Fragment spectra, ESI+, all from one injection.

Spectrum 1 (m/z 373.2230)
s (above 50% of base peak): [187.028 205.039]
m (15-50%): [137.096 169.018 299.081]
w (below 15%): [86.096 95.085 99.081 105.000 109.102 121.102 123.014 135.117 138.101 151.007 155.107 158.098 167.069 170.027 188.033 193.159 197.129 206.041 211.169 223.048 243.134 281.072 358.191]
Neutral losses: C6H12O6 to 193.159. Small ions: 155.107 C9H15O2+, 135.117 C10H15+, 109.102 C8H13+. Retention time: 3.6 min.

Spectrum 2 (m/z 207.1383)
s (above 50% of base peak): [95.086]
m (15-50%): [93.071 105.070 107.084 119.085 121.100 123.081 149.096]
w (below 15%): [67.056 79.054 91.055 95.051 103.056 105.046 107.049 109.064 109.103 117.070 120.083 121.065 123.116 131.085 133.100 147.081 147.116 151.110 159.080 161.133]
The ion is C13H19O2+. This scan alone may not settle the call. Retention time: 3.5 min.
Fragment ions: m/z 79.054 C6H7+ (loss of C7H12O2); m/z 91.055 C7H7+ (loss of C6H12O2); m/z 93.071 C7H9+ (loss of C6H10O2); m/z 95.086 C7H11+ (loss of C6H8O2); m/z 105.070 C8H9+ (loss of C5H10O2); m/z 107.049 C7H7O+ (loss of C6H12O); m/z 109.064 C7H9O+ (loss of C6H10O); m/z 117.070 C9H9+ (loss of C4H10O2); m/z 119.085 C9H11+ (loss of C4H8O2); m/z 121.065 C8H9O+ (loss of C5H10O); m/z 123.081 C8H11O+ (loss of C5H8O); m/z 123.116 C9H15+ (loss of C4H4O2); m/z 131.085 C10H11+ (loss of C3H8O2); m/z 147.081 C10H11O+ (loss of C3H8O); m/z 149.096 C10H13O+ (loss of C3H6O); m/z 161.133 C12H17+ (loss of CH2O2)

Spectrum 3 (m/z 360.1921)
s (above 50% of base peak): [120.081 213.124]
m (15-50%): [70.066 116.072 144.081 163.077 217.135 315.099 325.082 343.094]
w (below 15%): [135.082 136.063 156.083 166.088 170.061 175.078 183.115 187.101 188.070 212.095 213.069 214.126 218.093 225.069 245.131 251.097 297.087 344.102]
Likely formula C19H25N3O4 ([M+H]+, ion C19H26N3O4+). Retention time: 3.5 min.
Possible structures for C19H25N3O4 [M+H]+ (probability): Phe-Pro-Pro, NC(Cc1ccccc1)C(=O)N1CCCC1C(=O)N1CCCC1C(=O)O (0.39); Pro-Phe-Pro, O=C(NC(Cc1ccccc1)C(=O)N1CCCC1C(=O)O)C1CCCN1 (0.14); other (0.47)
Fragment ions: m/z 70.066 C4H8N+; m/z 120.081 C8H10N+; m/z 136.063 C7H8N2O+•; m/z 144.081 C10H10N+; m/z 170.061 C11H8NO+ (loss of C8H18N2O3); m/z 188.070 C11H10NO2+ (loss of C8H16N2O2); m/z 212.095 C13H12N2O+•; m/z 213.069 C17H9+ (loss of C2H17N3O4); m/z 213.124 C10H17N2O3+ (loss of C9H9NO); m/z 217.135 C13H17N2O+ (loss of C6H9NO3); m/z 218.093 C11H12N3O2+ (loss of C8H14O2)

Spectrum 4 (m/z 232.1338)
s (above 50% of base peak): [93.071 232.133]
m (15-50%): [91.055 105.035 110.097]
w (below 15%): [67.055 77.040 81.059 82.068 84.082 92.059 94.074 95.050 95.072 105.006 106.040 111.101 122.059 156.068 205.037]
[M+H]+ of C14H17NO2, probably [(1R,5S)-8-azabicyclo[3.2.1]octan-3-yl] benzoate, O=C(OC1CC2CCC(C1)N2)c1ccccc1. Likely class: Benzene and substituted derivatives. Retention time: 3.7 min.
Possible structures for C14H17NO2 [M+H]+ (probability): [(1R,5S)-8-azabicyclo[3.2.1]octan-3-yl] benzoate, O=C(OC1CC2CCC(C1)N2)c1ccccc1 (0.70); other (0.30)
Fragment ions: m/z 77.040 C6H5+ phenyl; m/z 91.055 C7H7+ (loss of C7H11NO2); m/z 93.071 C7H9+ (loss of C7H9NO2); m/z 95.050 C6H7O+ (loss of C8H11NO); m/z 105.035 C7H5O+ benzoyl; m/z 110.097 C7H12N+ from *C1CC2CCC(C1)N2; m/z 232.133 precursor

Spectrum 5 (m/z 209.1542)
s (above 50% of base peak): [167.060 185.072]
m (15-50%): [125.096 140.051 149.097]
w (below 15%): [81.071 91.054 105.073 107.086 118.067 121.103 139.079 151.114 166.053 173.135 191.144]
The ion is C13H21O2+. This scan alone may not settle the call. Much of the strong signal is not assigned to this ion. Retention time: 3.4 min.

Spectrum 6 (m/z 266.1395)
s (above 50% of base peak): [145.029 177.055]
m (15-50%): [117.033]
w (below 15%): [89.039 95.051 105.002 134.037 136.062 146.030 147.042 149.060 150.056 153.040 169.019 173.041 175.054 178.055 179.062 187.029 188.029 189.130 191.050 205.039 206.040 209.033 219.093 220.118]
Ranked ion formulas (unconfirmed): C14H20NO4+, score 0.70. Assuming C14H20NO4+: fragment formulas: 177.055 C10H9O3+, 149.060 C9H9O2+, 145.029 C9H5O2+, 117.033 C8H5O+. Retention time: 3.6 min.

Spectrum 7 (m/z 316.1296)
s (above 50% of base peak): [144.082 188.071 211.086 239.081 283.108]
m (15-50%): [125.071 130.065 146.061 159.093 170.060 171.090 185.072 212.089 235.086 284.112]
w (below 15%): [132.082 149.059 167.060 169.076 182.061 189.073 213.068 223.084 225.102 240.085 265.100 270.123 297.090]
Tentative composition C16H18N3O4+. Likely class: Carboxylic acids and derivatives. Retention time: 3.6 min.
Possible structures for C16H17N3O4 [M+H]+ (probability): PyroGlu-Trp, O=C1CCC(C(=O)NC(Cc2c[nH]c3ccccc23)C(=O)O)N1 (0.21); other (0.79)
Fragment ions: m/z 125.071 C6H9N2O+ (loss of C10H9NO3); m/z 130.065 C9H8N+ (loss of C7H10N2O4); m/z 132.082 C9H10N+ (loss of C7H8N2O4); m/z 144.082 C10H10N+ (loss of C6H8N2O4); m/z 146.061 C9H8NO+ (loss of C7H10N2O3); m/z 149.059 C7H7N3O+•; m/z 159.093 C10H11N2+ (loss of C6H7NO4); m/z 167.060 C11H7N2+ (loss of C5H11NO4); m/z 169.076 C11H9N2+ (loss of C5H9NO4); m/z 170.060 C11H8NO+ (loss of C5H10N2O3); m/z 182.061 C12H8NO+ (loss of C4H10N2O3); m/z 185.072 C11H9N2O+ (loss of C5H9NO3); m/z 188.071 C11H10NO2+ (loss of C5H8N2O2); m/z 211.086 C13H11N2O+ (loss of C3H7NO3); m/z 225.102 C14H13N2O+ (loss of C2H5NO3); m/z 239.081 C14H11N2O2+ (loss of C2H7NO2)

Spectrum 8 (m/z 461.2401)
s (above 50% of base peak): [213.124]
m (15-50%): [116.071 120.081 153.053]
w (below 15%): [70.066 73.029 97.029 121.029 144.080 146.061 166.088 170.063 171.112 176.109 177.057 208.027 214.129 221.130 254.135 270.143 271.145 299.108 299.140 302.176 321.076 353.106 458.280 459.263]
Tentative composition C23H33N4O6+. Retention time: 3.4 min.
Possible structures for C23H32N4O6 [M+H]+ (probability): CC(O)C(NC(=O)C(N)Cc1ccccc1)C(=O)N1CCCC1C(=O)N1CCCC1C(=O)O (in silico) (0.09); CC(O)C(N)C(=O)NC(Cc1ccccc1)C(=O)N1CCCC1C(=O)N1CCCC1C(=O)O (in silico) (0.04); other (0.87)
Fragment ions: m/z 70.066 C4H8N+; m/z 73.029 C3H5O2+; m/z 97.029 C5H5O2+; m/z 116.071 C5H10NO2+; m/z 120.081 C8H10N+; m/z 121.029 C7H5O2+; m/z 146.061 C9H8NO+; m/z 153.053 C6H7N3O2+•; m/z 213.124 C10H17N2O3+; m/z 221.130 C12H17N2O2+; m/z 254.135 C8H20N3O6+; m/z 271.145 C16H19N2O2+ (loss of C7H14N2O4); m/z 299.108 C21H15O2+ (loss of C2H18N4O4); m/z 299.140 C17H19N2O3+ (loss of C6H14N2O3); m/z 302.176 C18H24NO3+ (loss of C5H9N3O3)

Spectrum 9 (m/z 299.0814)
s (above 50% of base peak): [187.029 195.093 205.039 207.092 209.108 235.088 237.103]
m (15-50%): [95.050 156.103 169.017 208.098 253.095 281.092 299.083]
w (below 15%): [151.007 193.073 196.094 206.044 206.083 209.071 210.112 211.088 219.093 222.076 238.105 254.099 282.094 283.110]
Reads as calcium adduct ion (CaC13H15N4O2+). Retention time: 3.6 min.

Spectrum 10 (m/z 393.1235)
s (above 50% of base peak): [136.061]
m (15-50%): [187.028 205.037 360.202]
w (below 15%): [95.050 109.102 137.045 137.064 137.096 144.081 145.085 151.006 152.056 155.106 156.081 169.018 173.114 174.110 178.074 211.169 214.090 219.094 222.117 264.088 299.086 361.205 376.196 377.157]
Small ions: 156.081 C11H10N+, 109.102 C8H13+, 95.050 C6H7O+. Ranked ion formulas (unconfirmed): C17H21N4O5S+, score 0.38. Retention time: 3.7 min.

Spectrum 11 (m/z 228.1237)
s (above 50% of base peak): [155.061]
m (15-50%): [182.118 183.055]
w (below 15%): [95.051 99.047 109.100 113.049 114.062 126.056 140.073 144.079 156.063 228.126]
Tentative composition C11H18NO4+. This spectrum alone may not be enough to confirm it. Much of the strong signal is not assigned to this ion. Retention time: 3.6 min.

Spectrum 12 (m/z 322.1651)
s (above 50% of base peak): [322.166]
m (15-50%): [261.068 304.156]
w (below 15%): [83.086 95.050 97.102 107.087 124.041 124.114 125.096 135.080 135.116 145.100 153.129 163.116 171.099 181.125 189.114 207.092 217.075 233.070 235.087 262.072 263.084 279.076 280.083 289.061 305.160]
Tentative composition C17H24NO5+. Retention time: 3.5 min.

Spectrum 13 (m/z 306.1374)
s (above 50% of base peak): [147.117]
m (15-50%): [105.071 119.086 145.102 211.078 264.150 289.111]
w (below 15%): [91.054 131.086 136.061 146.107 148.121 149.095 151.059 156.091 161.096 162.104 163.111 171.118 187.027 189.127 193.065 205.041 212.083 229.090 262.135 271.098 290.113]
Neutral losses: NH3 to 289.111. Small ions: 147.117 C11H15+, 131.086 C10H11+, 119.086 C9H11+, 105.071 C8H9+, 91.054 C7H7+. Retention time: 3.8 min.

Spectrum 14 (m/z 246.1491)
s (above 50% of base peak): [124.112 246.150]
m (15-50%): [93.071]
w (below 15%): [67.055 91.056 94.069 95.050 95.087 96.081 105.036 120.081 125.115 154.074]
Tentatively 3beta-Benzoyloxytropane, CN1C2CCC1CC(OC(=O)c1ccccc1)C2 (C15H19NO2, [M+H]+). Likely class: Benzene and substituted derivatives. Retention time: 3.7 min.
Possible structures for C15H19NO2 [M+H]+ (probability): 3beta-Benzoyloxytropane, CN1C2CCC1CC(OC(=O)c1ccccc1)C2 (0.65); other (0.35)
Fragment ions: m/z 93.071 C7H9+ (loss of C8H11NO2); m/z 124.112 C8H14N+ (loss of C7H6O2); m/z 246.150 precursor

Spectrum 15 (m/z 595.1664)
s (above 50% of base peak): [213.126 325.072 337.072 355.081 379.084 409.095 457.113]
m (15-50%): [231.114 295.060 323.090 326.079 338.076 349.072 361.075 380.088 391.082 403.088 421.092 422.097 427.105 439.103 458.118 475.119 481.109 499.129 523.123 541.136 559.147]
Neutral losses: 2 H2O to 559.147, 3 H2O to 541.136. Retention time: 3.4 min.

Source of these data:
Source given for the study: food metagenome
Instrument: maXis
Preparation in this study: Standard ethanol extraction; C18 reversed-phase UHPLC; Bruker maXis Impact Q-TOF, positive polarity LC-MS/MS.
This injection: method: C18 RP-UHPLC, positive mode, maXis Impact; extract: ethanol; material: grape
Dataset: GFOP - Food - Plate12 fruit vegetable
